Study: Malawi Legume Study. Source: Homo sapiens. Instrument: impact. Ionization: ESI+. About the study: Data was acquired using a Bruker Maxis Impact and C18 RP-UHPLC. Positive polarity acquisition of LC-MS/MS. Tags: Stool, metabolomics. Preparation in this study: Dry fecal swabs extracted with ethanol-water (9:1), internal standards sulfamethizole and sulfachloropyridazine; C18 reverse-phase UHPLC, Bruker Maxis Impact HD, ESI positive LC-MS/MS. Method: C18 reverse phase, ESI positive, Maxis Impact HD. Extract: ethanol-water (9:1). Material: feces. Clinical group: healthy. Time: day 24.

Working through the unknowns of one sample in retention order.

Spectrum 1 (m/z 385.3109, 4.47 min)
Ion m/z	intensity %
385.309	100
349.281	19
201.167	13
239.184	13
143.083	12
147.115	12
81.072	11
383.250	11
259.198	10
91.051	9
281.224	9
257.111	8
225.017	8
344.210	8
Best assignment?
Tentative composition C26H41O2+. This scan alone may not settle the call. Some main peaks are unassigned, so the spectrum may be mixed.

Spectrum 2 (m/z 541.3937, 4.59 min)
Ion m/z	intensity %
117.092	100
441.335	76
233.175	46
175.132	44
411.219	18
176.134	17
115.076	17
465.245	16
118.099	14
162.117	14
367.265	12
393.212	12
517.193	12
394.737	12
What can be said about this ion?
[M+H]+ of C27H56O10, probably PPG (9), CC(O)COC(C)COC(C)COC(C)COC(C)COC(C)COC(C)COC(C)COC(C)CO.

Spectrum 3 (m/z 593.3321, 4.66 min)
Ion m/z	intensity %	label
180.101	100
303.171	96	C17H23N2O3+
343.165	82
591.317	43
344.163	29	C18H22N3O4+
573.274	26
124.076	25	C7H10NO+
593.326	21
466.232	17
468.238	17	C27H34NO6+
304.177	13
181.105	13
182.106	13
555.264	13
Which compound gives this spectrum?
Likely formula C33H44N4O6 ([M+H]+, ion C33H45N4O6+). Likely class: Tetrapyrroles and derivatives. This scan alone may not settle the call.
Structure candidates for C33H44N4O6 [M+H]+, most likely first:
- Urobilinogen, CCC1=C(C)C(Cc2[nH]c(Cc3[nH]c(CC4NC(=O)C(C)=C4CC)c(C)c3CCC(=O)O)c(CCC(=O)O)c2C)NC1=O: 0.38
- CCC=C(C)C(Cc1[nH]c(C=C2N=C(CC3NC(=O)C(C)=C3CC)C(C)=C2CCC(=O)O)c(CCC(=O)O)c1C)NC=O: 0.04
- CCC1=C(C)C(Cc2[nH]c(Cc3[nH]c(CC4NC(=O)C(CC)=C4C)c(C)c3CCC(=O)O)c(CCC(=O)O)c2C)NC1=O: 0.03
- CCC1=C(C)C(Cc2[nH]c(Cc3[nH]c(C=C4NC(=O)C(C)C4CC)c(C)c3CCC(=O)O)c(CCC(=O)O)c2C)NC1=O: 0.03
- not listed: 0.52

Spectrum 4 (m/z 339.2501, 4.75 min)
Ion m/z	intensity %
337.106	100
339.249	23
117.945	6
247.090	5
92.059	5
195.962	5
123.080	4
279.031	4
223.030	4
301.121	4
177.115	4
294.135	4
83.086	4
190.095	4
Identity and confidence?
Tentative composition C18H36NaO4+. This scan alone may not settle the call. Some main peaks are unassigned, so the spectrum may be mixed.

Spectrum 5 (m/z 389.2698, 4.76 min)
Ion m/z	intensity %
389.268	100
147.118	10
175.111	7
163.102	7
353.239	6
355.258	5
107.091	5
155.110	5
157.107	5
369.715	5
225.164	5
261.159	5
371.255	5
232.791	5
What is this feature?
Tentative composition C24H37O4+.

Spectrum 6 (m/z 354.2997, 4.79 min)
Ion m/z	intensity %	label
236.237	100	C16H30N+
237.241	11
336.294	10
167.128	8
319.671	7
330.286	7
117.999	7
139.155	7
309.170	7
331.131	7
149.114	6
308.942	6
327.250	6
333.017	6
What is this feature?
Tentative composition C21H40NO3+.

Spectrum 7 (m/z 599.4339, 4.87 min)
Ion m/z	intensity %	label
117.091	100	C6H13O2+
175.130	45
233.178	45
291.214	37	C22H27+
144.078	15
222.116	11
365.225	10
277.184	10
568.654	10
115.070	9
585.370	9
158.982	8
570.017	8
562.954	8
Best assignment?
Tentatively PPG (10), CC(O)COC(C)COC(C)COC(C)COC(C)COC(C)COC(C)COC(C)COC(C)COC(C)CO (C30H62O11, [M+H]+).
Structure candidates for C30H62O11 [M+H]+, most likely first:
- PPG (10), CC(O)COC(C)COC(C)COC(C)COC(C)COC(C)COC(C)COC(C)COC(C)COC(C)CO: 0.51
- CC(O)COC(C)COC(C)COC(C)COC(C)COCC(C)OCC(C)OCC(C)OCC(C)OCC(C)O: 0.17
- not listed: 0.32

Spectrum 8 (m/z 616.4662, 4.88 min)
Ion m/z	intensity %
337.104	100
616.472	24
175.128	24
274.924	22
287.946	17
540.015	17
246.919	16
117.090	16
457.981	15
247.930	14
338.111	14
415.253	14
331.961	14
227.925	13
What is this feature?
Ion formula C30H66NO11+; adduct and structure open. This scan alone may not settle the call. Some main peaks are unassigned, so the spectrum may be mixed.

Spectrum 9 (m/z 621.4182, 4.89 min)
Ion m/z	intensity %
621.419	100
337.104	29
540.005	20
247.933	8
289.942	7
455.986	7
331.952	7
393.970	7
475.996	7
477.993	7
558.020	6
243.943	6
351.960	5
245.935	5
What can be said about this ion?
Ion formula C30H62NaO11+; adduct and structure open. This ion alone may not settle the call.

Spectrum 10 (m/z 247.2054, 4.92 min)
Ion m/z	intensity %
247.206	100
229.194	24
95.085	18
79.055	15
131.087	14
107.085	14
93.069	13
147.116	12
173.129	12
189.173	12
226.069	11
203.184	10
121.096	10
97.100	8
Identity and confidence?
Tentative composition C17H27O+.

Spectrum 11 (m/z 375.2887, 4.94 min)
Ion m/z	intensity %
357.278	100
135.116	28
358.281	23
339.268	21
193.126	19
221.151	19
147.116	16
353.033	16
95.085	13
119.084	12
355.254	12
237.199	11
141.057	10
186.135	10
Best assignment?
Ion formula C24H39O3+; adduct and structure open.

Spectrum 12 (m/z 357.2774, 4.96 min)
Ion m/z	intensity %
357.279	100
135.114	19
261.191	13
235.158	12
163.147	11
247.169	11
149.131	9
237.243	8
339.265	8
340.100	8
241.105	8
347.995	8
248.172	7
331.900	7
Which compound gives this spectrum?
Tentative composition C24H37O2+. This scan alone may not settle the call.

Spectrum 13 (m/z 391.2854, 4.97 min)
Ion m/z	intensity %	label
373.274	100	C24H37O3+ (H2O lost)
355.264	80	C24H35O2+ (2 H2O lost)
309.258	52	C23H33+ (CH6O4 lost)
356.267	41
391.282	31	C24H39O4+ (precursor)
145.106	22
337.254	22	C24H33O+ (3 H2O lost)
310.259	15
374.276	15
215.179	12	C16H23+
201.161	8
83.086	8	C6H11+
124.073	8
143.091	7
Identity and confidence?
Tentatively 12-Ketolithocholic acid, CC(CCC(=O)O)C1CCC2C3CCC4CC(O)CCC4(C)C3CC(=O)C12C (C24H38O4, [M+H]+). Likely class: Steroids and steroid derivatives.
Structure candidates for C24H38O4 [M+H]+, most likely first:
- 12-Ketolithocholic acid, CC(CCC(=O)O)C1CCC2C3CCC4CC(O)CCC4(C)C3CC(=O)C12C: 0.57
- CC(CCC(=O)O)C1CCC2C3CCC4CCCCC4(C)C3C(=O)C(O)C12C: 0.07
- 3beta-Hydroxy-11-oxo-5beta-cholan-24-oic Acid, CC(CCC(=O)O)C1CCC2C3CCC4CC(O)CCC4(C)C3C(=O)CC12C: 0.04
- 3a,7k-chenodeoxy-cholic-acid, CC(CCC(=O)O)C1CCC2C3C(=O)CC4CC(O)CCC4(C)C3CCC12C: 0.04
- 7beta-Hydroxy-12-oxo-5beta-cholan-24-oic Acid, CC(CCC(=O)O)C1CCC2C3C(O)CC4CCCCC4(C)C3CC(=O)C12C: 0.04
- not listed: 0.24

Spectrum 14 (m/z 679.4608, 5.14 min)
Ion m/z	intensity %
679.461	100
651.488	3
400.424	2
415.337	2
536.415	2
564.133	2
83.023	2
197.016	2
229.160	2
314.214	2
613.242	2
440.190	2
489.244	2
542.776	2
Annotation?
Tentative composition C33H68NaO12+. This ion alone may not settle the call.

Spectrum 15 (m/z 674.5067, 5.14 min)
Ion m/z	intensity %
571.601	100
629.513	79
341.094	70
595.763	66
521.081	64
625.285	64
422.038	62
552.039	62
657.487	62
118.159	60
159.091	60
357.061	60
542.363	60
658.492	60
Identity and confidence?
Tentative composition C33H72NO12+. This scan alone may not settle the call. Some main peaks are unassigned, so the spectrum may be mixed.

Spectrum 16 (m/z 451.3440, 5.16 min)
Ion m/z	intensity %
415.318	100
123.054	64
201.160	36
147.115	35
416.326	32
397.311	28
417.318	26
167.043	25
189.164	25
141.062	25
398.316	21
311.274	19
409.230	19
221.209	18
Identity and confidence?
Tentative composition C27H47O5+. Some main peaks are unassigned, so the spectrum may be mixed.

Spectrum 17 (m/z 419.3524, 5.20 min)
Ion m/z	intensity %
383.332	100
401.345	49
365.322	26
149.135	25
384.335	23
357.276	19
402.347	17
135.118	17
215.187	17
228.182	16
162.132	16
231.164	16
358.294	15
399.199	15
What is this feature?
Ion formula C27H47O3+; adduct and structure open.

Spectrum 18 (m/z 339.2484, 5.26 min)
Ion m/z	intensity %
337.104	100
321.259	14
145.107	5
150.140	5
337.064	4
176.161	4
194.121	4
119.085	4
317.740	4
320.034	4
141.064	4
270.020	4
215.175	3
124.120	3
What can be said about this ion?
Tentative composition C18H36NaO4+. This scan alone may not settle the call. Some main peaks are unassigned, so the spectrum may be mixed.

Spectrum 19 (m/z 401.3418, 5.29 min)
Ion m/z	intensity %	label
383.330	100	C27H43O+ (H2O lost)
384.334	29
127.113	24	C8H15O+
365.320	21	C27H41+ (2 H2O lost)
215.180	14	C16H23+
401.342	12	C27H45O2+ (precursor)
95.085	9	C7H11+
147.114	9
366.326	8
149.134	8	C11H17+
161.132	8
243.211	8	C18H27+
297.259	7	C22H33+
159.117	7	C12H15+
Which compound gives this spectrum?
Tentatively 24-oxocholesterol (LMST01010133), CC(C)C(=O)CCC(C)C1CCC2C3CC=C4CC(O)CCC4(C)C3CCC12C or a related isomer (C27H44O2, [M+H]+). Likely class: Steroids and steroid derivatives.
Structure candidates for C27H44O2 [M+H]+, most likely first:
- 24-oxocholesterol (LMST01010133), CC(C)C(=O)CCC(C)C1CCC2C3CC=C4CC(O)CCC4(C)C3CCC12C: 0.26
- not listed: 0.74

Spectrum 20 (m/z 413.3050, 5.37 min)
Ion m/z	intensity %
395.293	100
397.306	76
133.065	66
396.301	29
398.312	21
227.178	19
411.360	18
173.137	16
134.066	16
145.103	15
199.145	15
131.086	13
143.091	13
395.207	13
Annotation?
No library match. Formula candidates: C25H42NaO3+ (51% of fragment height); C22H41N2O5+ (51% of fragment height). Mass differences fit H2O to 395.293. By mass alone: 145.103 C11H13+, 131.086 C10H11+.

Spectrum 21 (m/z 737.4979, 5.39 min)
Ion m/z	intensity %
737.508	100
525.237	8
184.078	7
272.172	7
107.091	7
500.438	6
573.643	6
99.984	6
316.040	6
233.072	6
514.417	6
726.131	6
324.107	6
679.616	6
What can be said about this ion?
Tentative composition C36H74NaO13+. This ion alone may not settle the call.

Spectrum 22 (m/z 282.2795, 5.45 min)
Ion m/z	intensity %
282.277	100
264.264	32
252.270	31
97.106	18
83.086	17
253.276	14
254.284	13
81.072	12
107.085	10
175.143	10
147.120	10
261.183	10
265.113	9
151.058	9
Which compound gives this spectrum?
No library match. Formula: undetermined. Mass differences fit CH2O to 252.270. By mass alone: 83.086 C6H11+.

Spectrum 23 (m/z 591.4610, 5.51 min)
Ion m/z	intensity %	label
307.225	100	C17H32NaO3+
308.228	17
446.336	13
304.217	9
446.837	8
214.123	4
304.718	3
309.231	2
447.337	2
Which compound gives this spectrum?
Tentative composition C34H64NaO6+.

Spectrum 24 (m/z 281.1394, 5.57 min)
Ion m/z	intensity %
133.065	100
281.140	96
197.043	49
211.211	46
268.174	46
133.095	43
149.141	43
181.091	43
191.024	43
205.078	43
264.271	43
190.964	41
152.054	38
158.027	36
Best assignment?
Tentative composition C15H21O5+. Some main peaks are unassigned, so the spectrum may be mixed.

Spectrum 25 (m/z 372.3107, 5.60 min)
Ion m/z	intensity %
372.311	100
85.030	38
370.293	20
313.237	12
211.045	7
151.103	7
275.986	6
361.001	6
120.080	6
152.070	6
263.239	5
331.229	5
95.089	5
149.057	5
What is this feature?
Ion formula C21H42NO4+; adduct and structure open.

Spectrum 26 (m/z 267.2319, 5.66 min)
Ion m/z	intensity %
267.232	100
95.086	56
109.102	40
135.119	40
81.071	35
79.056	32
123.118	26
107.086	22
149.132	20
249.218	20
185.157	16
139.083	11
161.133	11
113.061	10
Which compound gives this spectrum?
Ion formula C17H31O2+; adduct and structure open. This scan alone may not settle the call.

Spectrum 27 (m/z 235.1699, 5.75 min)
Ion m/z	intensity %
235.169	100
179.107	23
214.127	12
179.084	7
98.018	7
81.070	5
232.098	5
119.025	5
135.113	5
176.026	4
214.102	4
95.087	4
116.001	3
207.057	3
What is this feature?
Tentative composition C15H23O2+.

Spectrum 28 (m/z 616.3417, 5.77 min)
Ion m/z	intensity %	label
313.275	100	C19H37O3+
616.346	68	C27H55NO12P+ (precursor)
188.093	38	C8H14NO4+
532.305	35	C26H47NO8P+ (CH8O4 lost)
598.333	33	C27H53NO11P+ (H2O lost)
580.307	18	C27H49O11P+•
533.307	16
558.014	16
220.035	15
152.071	15	C8H10NO2+
599.354	14
331.955	14
290.931	14
244.933	13	C3H2O11P+
Best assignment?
Tentative composition C27H55NO12P+. This scan alone may not settle the call.
Structure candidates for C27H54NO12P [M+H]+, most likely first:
- CCCCCCCCCCCCCCCC(=O)OCC(O)COP(=O)(O)OCCNCC1(O)OCC(O)C(O)C1O: 0.21
- CCCCCCCCCCCCCCCC(=O)OC(CO)COP(=O)(O)OCCNCC1(O)OCC(O)C(O)C1O: 0.13
- not listed: 0.66

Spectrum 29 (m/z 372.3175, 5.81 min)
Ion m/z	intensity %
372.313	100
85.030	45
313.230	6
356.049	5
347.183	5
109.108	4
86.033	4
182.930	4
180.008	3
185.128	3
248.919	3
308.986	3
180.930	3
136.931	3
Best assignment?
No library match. Formula: undetermined. By mass alone: 85.030 C4H5O2+.
